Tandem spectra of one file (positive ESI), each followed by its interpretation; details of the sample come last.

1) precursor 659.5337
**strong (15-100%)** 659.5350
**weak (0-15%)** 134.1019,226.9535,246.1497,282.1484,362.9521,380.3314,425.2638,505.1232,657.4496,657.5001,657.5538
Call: Ion formula probably C40H76KO4+. This ion alone may not settle the call. Retention 9.7 min.

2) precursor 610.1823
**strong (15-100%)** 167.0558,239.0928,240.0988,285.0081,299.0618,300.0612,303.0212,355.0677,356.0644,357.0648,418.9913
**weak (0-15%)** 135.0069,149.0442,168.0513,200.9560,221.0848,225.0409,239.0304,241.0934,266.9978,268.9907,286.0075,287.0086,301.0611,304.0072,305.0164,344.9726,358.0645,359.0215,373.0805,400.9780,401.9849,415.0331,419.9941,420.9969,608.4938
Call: Reads as siloxane background ion. This scan alone may not settle the call. Retention 9.8 min.

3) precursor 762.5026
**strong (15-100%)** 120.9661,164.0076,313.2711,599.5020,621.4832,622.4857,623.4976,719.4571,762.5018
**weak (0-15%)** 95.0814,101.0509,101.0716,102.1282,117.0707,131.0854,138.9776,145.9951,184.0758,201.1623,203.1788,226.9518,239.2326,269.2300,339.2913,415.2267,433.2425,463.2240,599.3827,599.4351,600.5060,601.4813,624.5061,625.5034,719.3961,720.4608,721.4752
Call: Ion formula probably C43H73NO8P+. This scan alone may not settle the call. Retention 9.8 min.

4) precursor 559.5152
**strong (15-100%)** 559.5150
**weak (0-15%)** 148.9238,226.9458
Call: Reads as inorganic or metal-containing ion. This scan alone may not settle the call. Retention 9.8 min.

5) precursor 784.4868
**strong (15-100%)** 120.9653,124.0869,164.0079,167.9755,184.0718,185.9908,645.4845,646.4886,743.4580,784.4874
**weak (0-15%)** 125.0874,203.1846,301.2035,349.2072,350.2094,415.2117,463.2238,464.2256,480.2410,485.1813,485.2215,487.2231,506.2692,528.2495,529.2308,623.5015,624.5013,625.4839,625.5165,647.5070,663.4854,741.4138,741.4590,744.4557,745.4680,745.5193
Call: Ion formula probably C43H72NNaO8P+. Retention 9.8 min.
Peaks:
164.0079 C2H8NNaO4P+
185.9908 C4H6NNaO4P+
485.2215 C22H39NaO8P+
529.2308 C27H39NaO7P+
784.4874 precursor

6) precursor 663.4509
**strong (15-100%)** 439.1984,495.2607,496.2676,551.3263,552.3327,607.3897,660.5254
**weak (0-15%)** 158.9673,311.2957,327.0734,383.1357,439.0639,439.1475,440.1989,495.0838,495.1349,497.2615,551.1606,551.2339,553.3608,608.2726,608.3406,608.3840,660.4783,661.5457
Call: Likely Tris(2,4-di-tert-butylphenyl)phosphate, CC(C)(C)c1ccc(OP(=O)(Oc2ccc(C(C)(C)C)cc2C(C)(C)C)Oc2ccc(C(C)(C)C)cc2C(C)(C)C)c(C(C)(C)C)c1 (C42H63O4P, [M+H]+). Likely class: Organic phosphoric acids and derivatives. Retention 9.9 min.
Ranked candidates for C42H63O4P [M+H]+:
Tris(2,4-di-tert-butylphenyl)phosphate, CC(C)(C)c1ccc(OP(=O)(Oc2ccc(C(C)(C)C)cc2C(C)(C)C)Oc2ccc(C(C)(C)C)cc2C(C)(C)C)c(C(C)(C)C)c1 81%
none of these 19%
Peaks:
383.1357 C22H24O4P+
439.1984 C26H32O4P+
495.2607 C30H40O4P+ loss of C12H24
551.3263 C34H48O4P+ loss of C8H16
607.3897 C38H56O4P+ loss of C4H8

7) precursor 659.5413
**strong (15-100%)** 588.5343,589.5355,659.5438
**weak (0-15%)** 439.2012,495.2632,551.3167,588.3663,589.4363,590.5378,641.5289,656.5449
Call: Formula candidates: C37H76N2O5P+, score 0.12; C37H75N2O5S+, score 0.11. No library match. Retention 9.9 min.

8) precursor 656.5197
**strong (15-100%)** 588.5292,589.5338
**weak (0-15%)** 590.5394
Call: Reads as inorganic or metal-containing ion. Retention 9.9 min.

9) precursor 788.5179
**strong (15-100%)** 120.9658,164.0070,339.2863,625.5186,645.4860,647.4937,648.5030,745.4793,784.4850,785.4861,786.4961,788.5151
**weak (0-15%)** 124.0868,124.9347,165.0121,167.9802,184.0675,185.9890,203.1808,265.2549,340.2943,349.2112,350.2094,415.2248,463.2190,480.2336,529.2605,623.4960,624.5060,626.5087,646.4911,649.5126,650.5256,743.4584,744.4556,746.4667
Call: Ion formula probably C43H76NNaO8P+. Likely class: Glycerophospholipids. Retention 10.0 min.
Peaks:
164.0070 C2H8NNaO4P+
167.9802 C4H4NNaO3P+
203.1808 C15H23+
340.2943 C22H39NNa+
743.4584 C41H69NaO8P+ loss of C2H7N
744.4556 C40H68NNaO8P+ loss of C3H8
745.4793 C41H71NaO8P+ loss of C2H5N
746.4667 C40H70NNaO8P+ loss of C3H6
788.5151 precursor

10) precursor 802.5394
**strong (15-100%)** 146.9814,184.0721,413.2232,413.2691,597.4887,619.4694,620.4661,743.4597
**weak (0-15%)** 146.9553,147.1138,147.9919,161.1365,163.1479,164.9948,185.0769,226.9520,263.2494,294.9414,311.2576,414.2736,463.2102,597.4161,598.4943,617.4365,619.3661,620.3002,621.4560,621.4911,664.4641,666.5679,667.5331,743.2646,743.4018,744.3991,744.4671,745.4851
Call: Likely formula C44H78NO8P ([M+Na]+, ion C44H78NNaO8P+). Likely class: Glycerophospholipids. Retention 10.1 min.
Peaks:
146.9814 C2H5NaO4P+
163.1479 C12H19+
619.3661 C33H57NaO7P+ loss of C11H21NO
743.4597 C41H69NaO8P+ loss of C3H9N

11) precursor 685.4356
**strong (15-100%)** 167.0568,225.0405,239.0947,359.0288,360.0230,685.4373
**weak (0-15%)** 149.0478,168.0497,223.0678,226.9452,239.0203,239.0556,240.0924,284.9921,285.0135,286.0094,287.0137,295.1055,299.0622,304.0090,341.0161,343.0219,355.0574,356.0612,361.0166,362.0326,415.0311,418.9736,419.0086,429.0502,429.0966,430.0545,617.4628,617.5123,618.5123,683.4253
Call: Reads as siloxane background ion. This scan alone may not settle the call. Retention 10.3 min.

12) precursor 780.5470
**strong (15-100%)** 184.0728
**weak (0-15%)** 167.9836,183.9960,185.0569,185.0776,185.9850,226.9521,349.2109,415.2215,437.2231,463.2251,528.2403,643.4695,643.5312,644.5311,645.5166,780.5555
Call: Likely formula C44H78NO8P ([M+H]+, ion C44H79NO8P+). Likely class: Glycerophospholipids. Retention 10.4 min.
Peaks:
185.0569 C5H14O5P+
349.2109 C17H34O5P+
643.5312 C41H71O5+ loss of C3H8NO3P
644.5311 C37H75NO5P+ loss of C7H4O3
780.5555 precursor

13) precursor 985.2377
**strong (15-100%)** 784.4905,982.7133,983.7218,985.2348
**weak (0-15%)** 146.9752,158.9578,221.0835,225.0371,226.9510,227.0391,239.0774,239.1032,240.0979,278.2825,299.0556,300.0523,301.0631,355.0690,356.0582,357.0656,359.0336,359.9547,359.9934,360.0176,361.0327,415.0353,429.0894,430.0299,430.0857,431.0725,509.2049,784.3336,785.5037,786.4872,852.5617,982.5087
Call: Reads as siloxane background ion. This scan alone may not settle the call. Retention 10.5 min.

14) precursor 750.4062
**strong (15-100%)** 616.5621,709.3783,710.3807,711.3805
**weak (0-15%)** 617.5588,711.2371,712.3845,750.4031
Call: Formula candidates: C39H60NO13+, score 0.12. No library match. Retention 10.6 min.

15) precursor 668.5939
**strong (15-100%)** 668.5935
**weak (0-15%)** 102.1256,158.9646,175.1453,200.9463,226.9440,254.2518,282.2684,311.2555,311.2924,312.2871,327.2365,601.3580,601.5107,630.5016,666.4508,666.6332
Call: Ion formula probably C44H78NO3+. This scan alone may not settle the call. Retention 10.7 min.

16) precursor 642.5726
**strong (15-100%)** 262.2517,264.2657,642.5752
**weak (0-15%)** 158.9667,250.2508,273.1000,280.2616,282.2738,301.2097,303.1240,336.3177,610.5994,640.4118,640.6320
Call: Tentatively the lipid Cer 42:5;O2 (C42H75NO3, [M+H]+). This scan alone may not settle the call. Retention 10.7 min.
Peaks:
250.2508 C17H32N+
262.2517 C18H32N+
264.2657 C18H34N+
280.2616 C18H34NO+
642.5752 precursor

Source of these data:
Source given for the study: animalia
Acquired on: maXis
Preparation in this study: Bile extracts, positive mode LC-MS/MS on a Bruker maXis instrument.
Method: positive mode LC-MS/MS, maXis
Material: gallbladder
Project: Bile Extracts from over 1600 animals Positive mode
